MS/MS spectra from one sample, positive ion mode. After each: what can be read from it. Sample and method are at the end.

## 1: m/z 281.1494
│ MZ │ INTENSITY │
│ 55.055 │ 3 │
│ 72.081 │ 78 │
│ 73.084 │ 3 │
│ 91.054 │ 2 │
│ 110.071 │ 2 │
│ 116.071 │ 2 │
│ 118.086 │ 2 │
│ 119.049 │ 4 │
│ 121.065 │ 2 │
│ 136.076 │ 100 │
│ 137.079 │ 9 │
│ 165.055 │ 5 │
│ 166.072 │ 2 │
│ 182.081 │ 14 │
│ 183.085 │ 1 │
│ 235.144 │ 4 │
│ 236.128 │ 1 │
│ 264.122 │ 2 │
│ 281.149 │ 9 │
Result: [M+H]+ of C14H20N2O4; a weak lead is Val-Tyr, CC(C)C(N)C(=O)NC(Cc1ccc(O)cc1)C(=O)O or something close to it. Class: Carboxylic acids and derivatives. Estimated probability 0.69. Retention time: 38 s.
Ranked candidates for C14H20N2O4 [M+H]+: Val-Tyr, CC(C)C(N)C(=O)NC(Cc1ccc(O)cc1)C(=O)O, p=0.22; Tyrosyl-Valine, CC(C)C(NC(=O)C(N)Cc1ccc(O)cc1)C(=O)O, p=0.05; something else, p=0.73

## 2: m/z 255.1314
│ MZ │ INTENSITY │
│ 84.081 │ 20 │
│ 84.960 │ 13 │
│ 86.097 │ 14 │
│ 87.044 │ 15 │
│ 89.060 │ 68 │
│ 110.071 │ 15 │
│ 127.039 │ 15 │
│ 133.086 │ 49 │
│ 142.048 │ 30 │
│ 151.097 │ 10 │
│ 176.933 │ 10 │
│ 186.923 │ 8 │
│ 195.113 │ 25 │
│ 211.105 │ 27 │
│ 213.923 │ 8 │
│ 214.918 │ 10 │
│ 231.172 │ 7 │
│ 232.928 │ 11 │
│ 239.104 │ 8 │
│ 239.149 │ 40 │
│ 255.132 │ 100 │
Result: [M+Na]+ of C10H20N2O4; a weak lead is Thr-Ile, CCC(C)C(NC(=O)C(N)C(C)O)C(=O)O or something close to it. Class: Carboxylic acids and derivatives. Estimated probability 0.52. Retention time: 40 s.

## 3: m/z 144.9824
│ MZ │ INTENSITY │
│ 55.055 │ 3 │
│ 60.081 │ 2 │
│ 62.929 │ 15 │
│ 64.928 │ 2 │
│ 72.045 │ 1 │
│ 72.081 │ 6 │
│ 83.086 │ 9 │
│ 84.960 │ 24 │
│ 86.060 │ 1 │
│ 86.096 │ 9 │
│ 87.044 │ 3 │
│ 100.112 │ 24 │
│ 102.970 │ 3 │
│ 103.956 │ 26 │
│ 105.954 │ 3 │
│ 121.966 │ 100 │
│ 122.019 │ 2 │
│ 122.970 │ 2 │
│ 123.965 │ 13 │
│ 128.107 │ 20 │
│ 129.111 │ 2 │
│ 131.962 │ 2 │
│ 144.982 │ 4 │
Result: Likely inorganic or metal-containing ion. Estimated probability 0.80. Retention time: 40 s.

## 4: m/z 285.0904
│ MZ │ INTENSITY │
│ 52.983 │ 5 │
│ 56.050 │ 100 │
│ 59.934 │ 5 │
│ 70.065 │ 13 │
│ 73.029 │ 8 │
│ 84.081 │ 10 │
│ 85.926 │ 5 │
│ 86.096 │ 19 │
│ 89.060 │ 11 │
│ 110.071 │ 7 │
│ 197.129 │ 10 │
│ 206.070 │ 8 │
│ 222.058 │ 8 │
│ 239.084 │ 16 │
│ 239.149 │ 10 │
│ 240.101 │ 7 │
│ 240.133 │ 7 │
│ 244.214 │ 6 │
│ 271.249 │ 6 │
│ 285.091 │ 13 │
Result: Mass differences fit CH2O2 to 239.084. Best ion formula, uncertain: C12H17N2O4S+. Estimated probability 0.74. Retention time: 41 s.

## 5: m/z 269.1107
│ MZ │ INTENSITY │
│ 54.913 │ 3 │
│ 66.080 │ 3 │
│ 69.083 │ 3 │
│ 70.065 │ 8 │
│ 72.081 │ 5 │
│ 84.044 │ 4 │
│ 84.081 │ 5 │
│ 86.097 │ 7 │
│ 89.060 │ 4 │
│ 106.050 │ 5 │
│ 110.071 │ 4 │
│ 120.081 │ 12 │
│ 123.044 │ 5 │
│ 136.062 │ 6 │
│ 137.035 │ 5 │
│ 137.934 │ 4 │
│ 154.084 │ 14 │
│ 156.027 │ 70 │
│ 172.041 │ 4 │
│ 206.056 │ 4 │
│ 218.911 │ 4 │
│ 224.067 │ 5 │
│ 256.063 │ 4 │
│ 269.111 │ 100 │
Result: Ion C10H18N2NaO5+, likely [M+Na]+ of C10H18N2O5; structure open. A better scan would help confirm this. Estimated probability 0.92. Retention time: 42 s.
Ranked candidates for C10H18N2O5 [M+Na]+: aspartylleucine, CC(C)CC(NC(=O)C(N)CC(=O)O)C(=O)O, p=0.07; Ile-Asp, CCC(C)C(N)C(=O)NC(CC(=O)O)C(=O)O, p=0.03; something else, p=0.90

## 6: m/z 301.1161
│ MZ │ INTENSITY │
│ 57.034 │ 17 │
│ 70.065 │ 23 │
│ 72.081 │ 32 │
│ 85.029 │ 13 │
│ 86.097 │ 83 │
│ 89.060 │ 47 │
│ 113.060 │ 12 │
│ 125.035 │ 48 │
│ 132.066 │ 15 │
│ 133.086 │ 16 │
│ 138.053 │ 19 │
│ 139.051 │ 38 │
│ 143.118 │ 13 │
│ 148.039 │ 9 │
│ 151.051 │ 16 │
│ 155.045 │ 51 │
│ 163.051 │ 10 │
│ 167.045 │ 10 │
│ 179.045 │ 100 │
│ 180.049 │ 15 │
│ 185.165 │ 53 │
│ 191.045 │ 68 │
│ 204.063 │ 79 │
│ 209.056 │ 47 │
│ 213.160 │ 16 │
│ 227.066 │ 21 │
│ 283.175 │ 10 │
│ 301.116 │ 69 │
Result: Ion C14H18N2NaO4+, likely [M+Na]+ of C14H18N2O4; structure open. Class: Carboxylic acids and derivatives. A better scan would help confirm this. Estimated probability 0.86. Retention time: 43 s.
Ranked candidates for C14H18N2O4 [M+Na]+: prolyltyrosine, O=C(O)C(Cc1ccc(O)cc1)NC(=O)C1CCCN1, p=0.13; tyrosyl-proline, NC(Cc1ccc(O)cc1)C(=O)N1CCCC1C(=O)O, p=0.08; something else, p=0.79

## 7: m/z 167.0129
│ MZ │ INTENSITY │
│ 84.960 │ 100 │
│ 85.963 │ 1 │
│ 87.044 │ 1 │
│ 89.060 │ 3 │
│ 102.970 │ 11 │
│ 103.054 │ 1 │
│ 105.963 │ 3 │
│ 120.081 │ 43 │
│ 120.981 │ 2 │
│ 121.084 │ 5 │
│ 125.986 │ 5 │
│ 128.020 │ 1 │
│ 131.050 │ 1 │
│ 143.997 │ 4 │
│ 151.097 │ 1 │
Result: Likely calcium adduct ion: CaC5H7N2O2+. Estimated probability 0.86. Retention time: 43 s.

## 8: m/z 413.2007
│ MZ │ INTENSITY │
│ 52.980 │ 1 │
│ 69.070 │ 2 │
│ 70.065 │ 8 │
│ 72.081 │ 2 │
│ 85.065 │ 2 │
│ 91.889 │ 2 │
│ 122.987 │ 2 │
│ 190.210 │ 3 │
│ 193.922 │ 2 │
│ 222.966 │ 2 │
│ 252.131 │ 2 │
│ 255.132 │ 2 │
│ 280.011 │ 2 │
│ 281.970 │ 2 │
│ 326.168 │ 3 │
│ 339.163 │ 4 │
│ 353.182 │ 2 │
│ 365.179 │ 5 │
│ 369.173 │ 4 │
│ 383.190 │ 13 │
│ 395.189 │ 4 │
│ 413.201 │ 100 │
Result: Mass differences fit CH2O to 383.190. Best ion formula, uncertain: C16H30N4NaO7+. Estimated probability 0.82. Retention time: 43 s.

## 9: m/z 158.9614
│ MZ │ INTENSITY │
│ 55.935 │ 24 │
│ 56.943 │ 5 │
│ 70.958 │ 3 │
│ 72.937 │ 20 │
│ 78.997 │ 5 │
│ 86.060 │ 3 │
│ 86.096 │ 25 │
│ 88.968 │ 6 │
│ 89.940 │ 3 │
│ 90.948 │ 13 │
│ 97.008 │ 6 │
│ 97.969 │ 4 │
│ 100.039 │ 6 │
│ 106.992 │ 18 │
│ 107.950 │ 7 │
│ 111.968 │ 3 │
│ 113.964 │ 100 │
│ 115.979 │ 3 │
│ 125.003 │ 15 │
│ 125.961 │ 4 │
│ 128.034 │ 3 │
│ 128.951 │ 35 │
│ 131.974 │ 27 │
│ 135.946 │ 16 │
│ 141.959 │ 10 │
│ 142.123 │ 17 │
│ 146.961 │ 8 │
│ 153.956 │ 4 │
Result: Likely inorganic or metal-containing ion. Estimated probability 0.80. Retention time: 44 s.

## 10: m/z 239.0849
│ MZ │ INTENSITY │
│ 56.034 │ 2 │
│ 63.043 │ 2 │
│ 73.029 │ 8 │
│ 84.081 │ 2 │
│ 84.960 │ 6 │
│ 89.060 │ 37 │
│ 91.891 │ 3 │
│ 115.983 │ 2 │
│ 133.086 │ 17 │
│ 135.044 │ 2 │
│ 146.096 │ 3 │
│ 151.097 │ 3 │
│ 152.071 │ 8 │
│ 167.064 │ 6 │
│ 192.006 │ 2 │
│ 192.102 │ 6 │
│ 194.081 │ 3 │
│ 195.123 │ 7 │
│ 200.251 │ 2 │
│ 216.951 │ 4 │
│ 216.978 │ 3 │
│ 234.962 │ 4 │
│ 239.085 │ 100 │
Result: By mass alone: 152.071 C8H10NO2+, 146.096 C10H12N+, 84.081 C5H10N+, 73.029 C3H5O2+. Formula: undetermined. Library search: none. Retention time: 45 s.

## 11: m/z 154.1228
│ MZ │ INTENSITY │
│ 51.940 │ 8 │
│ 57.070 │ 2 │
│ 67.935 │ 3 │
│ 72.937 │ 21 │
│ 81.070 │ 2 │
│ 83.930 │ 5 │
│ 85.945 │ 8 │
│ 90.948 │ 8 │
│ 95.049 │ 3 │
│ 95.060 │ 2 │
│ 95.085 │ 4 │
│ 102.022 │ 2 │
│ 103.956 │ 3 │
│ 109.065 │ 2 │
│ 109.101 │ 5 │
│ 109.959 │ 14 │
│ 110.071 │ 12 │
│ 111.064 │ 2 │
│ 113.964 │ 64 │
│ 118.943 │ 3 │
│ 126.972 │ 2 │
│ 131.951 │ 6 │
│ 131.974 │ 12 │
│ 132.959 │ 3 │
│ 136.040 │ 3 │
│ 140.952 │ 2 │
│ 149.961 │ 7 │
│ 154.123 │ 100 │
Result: Likely inorganic or metal-containing ion. Estimated probability 0.80. Retention time: 46 s.

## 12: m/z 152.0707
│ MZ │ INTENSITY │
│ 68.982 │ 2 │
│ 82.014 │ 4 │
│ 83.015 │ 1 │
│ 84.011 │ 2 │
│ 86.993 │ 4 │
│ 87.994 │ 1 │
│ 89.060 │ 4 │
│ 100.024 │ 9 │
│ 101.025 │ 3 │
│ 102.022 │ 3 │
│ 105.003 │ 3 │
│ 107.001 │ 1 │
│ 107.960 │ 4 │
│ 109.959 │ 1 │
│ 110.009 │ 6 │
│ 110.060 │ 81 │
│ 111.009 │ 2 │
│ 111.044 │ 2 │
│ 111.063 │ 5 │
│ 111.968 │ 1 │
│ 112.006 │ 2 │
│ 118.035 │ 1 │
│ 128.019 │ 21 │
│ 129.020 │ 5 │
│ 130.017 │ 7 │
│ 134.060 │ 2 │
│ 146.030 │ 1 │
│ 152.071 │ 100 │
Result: Mass differences fit C2H2O to 110.060. Likely Acetaminophen, CC(=O)Nc1ccc(O)cc1 (C8H9NO2, [M+H]+). Class: Phenols. Estimated probability 0.79. Retention time: 47 s.
Ranked candidates for C8H9NO2 [M+H]+: Acetaminophen, CC(=O)Nc1ccc(O)cc1, p=0.79; something else, p=0.21

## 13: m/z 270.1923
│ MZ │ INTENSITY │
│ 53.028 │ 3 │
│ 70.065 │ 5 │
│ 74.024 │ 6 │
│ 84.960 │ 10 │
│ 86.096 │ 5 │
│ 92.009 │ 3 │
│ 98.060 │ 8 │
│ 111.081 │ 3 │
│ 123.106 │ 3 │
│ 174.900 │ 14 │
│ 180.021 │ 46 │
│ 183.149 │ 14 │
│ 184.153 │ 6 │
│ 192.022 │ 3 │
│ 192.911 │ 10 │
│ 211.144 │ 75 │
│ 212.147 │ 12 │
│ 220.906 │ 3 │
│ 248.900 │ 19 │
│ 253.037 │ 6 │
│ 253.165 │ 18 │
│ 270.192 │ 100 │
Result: Mass differences fit NH3 to 253.165. Ion C12H24N5O2+, likely [M+H]+ of C12H23N5O2; structure open. Estimated probability 0.72. Retention time: 47 s.
Ranked candidates for C12H23N5O2 [M+H]+: cyclo(L-Leu-Arg), CC(C)CC1NC(=O)C(CCCNC(=N)N)NC1=O, p=0.33; CCC(C)C1NC(=O)C(CCCNC(=N)N)NC1=O (in silico), p=0.05; something else, p=0.62

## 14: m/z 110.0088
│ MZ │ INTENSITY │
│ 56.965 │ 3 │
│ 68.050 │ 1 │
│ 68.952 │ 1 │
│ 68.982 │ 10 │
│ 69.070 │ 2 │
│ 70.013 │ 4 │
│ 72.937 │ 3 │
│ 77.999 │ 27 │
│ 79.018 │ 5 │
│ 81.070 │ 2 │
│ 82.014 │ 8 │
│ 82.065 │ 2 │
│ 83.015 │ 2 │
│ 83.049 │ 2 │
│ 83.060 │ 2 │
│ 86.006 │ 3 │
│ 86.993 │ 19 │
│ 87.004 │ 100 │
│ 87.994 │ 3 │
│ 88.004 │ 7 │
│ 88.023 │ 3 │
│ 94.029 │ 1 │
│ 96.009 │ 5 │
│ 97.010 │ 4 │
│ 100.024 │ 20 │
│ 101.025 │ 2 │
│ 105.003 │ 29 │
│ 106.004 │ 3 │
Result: Likely magnesium adduct ion: MgC3H4NO2+. Estimated probability 0.94. Retention time: 49 s.

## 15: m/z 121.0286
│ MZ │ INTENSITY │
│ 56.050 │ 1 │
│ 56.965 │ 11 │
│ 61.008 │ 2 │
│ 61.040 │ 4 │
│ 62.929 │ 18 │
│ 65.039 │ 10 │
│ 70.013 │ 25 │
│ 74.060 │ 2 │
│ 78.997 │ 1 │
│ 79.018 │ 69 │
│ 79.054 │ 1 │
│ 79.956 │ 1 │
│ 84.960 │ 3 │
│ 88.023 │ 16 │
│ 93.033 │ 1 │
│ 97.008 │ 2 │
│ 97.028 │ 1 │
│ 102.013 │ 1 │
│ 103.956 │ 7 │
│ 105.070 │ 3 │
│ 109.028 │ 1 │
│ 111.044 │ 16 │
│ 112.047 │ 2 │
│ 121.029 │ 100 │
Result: Mass differences fit C2H2O to 79.018. Best ion formula, uncertain: C7H5O2+. Retention time: 49 s.

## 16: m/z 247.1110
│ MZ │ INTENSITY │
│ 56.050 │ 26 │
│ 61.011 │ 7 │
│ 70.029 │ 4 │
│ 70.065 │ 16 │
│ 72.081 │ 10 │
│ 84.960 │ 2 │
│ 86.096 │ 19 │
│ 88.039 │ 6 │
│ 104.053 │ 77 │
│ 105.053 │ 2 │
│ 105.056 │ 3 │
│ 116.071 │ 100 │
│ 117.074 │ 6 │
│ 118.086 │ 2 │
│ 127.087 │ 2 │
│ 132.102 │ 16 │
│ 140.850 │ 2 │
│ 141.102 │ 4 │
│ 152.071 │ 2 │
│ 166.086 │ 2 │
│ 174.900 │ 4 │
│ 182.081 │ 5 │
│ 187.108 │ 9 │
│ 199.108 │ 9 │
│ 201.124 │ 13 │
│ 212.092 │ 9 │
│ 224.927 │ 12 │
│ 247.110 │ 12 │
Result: Likely Methionylproline, CSCCC(N)C(=O)N1CCCC1C(=O)O or a close isomer (C10H18N2O3S, [M+H]+). Class: Carboxylic acids and derivatives. Estimated probability 0.74. Retention time: 49 s.
Ranked candidates for C10H18N2O3S [M+H]+: Methionylproline, CSCCC(N)C(=O)N1CCCC1C(=O)O, p=0.74; something else, p=0.26

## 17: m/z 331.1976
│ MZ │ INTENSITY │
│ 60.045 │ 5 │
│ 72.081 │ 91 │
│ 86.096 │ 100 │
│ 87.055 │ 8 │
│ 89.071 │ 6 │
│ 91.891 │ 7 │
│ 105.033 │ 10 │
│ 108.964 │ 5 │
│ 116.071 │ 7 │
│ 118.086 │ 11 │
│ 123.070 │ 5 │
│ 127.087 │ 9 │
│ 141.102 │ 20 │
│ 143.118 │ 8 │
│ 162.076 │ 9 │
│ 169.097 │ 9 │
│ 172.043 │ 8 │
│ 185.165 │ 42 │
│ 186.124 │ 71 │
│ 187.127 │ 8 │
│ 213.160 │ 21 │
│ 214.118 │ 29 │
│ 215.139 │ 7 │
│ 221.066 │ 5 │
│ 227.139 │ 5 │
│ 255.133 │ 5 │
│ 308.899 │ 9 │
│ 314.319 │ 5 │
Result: [M+H]+ of C14H26N4O5; a weak lead is Asn-Val-Val, CC(C)C(NC(=O)C(NC(=O)C(N)CC(N)=O)C(C)C)C(=O)O or something close to it. Class: Polypeptides. Estimated probability 0.52. Retention time: 50 s.
Ranked candidates for C14H26N4O5 [M+H]+: Asn-Val-Val, CC(C)C(NC(=O)C(NC(=O)C(N)CC(N)=O)C(C)C)C(=O)O, p=0.37; something else, p=0.63

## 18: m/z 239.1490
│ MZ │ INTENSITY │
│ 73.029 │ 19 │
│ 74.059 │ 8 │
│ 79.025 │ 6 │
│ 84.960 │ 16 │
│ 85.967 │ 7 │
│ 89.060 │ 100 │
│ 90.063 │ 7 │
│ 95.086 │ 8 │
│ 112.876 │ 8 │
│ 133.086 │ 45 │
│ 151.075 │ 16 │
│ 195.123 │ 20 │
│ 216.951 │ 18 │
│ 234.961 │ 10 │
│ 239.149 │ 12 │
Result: [M+H]+ of C10H22O6; best candidate, uncertain: pentaethylene glycol, OCCOCCOCCOCCOCCO. Class: Organooxygen compounds. Estimated probability 0.59. Retention time: 51 s.
Ranked candidates for C10H22O6 [M+H]+: pentaethylene glycol, OCCOCCOCCOCCOCCO, p=0.59; something else, p=0.41

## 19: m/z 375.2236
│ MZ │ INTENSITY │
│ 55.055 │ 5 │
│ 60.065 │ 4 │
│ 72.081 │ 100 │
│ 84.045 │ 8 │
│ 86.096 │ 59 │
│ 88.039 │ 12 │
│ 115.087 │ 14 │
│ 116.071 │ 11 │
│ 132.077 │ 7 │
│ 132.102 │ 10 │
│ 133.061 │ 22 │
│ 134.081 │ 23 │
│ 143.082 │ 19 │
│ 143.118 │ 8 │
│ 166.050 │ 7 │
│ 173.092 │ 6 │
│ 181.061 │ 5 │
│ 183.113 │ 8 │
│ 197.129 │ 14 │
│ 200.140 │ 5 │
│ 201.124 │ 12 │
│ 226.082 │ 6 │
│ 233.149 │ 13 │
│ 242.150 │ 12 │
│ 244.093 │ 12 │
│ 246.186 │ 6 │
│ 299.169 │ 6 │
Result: Best ion formula, uncertain: C16H31N4O6+. Estimated probability 0.69. Retention time: 52 s.

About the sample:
Organism or sample type: Homo sapiens
Acquired on: Q Exactive
Preparation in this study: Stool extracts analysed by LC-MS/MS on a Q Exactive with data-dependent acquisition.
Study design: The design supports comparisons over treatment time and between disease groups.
Clinical group: Crohn's disease
Time: week 1
Material: feces
Data set: Untargeted Metabolomics Samples UCSD
Keywords: untargeted metabolomics, LCMS
Repository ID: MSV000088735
